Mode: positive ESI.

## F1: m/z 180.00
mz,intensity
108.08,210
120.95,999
Reads as inorganic or metal-containing ion. A better scan would help confirm this. It comes off at 3.9 min.

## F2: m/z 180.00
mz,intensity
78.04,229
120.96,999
Reads as inorganic or metal-containing ion. A better scan would help confirm this. It comes off at 3.9 min.

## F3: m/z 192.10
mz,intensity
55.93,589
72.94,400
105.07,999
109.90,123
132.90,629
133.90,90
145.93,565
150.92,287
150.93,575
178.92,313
Reads as inorganic or metal-containing ion. A better scan would help confirm this. It comes off at 3.9 min.

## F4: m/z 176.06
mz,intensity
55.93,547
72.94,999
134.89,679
Reads as inorganic or metal-containing ion. A better scan would help confirm this. It comes off at 3.9 min.

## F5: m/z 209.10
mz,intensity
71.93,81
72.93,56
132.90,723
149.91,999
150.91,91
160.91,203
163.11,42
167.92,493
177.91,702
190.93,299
Reads as inorganic or metal-containing ion. A better scan would help confirm this. It comes off at 3.9 min.

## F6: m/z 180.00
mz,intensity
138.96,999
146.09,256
Reads as inorganic or metal-containing ion. A better scan would help confirm this. It comes off at 3.8 min.

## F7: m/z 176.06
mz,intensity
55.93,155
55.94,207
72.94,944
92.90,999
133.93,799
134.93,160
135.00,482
Reads as inorganic or metal-containing ion. A better scan would help confirm this. It comes off at 3.9 min.

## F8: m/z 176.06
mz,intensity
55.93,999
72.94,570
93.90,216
Reads as inorganic or metal-containing ion. A better scan would help confirm this. The spectrum may be mixed. It comes off at 3.8 min.

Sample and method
MS platform: ABI Sciex 5600 TripleTOF
Run type: standard
Run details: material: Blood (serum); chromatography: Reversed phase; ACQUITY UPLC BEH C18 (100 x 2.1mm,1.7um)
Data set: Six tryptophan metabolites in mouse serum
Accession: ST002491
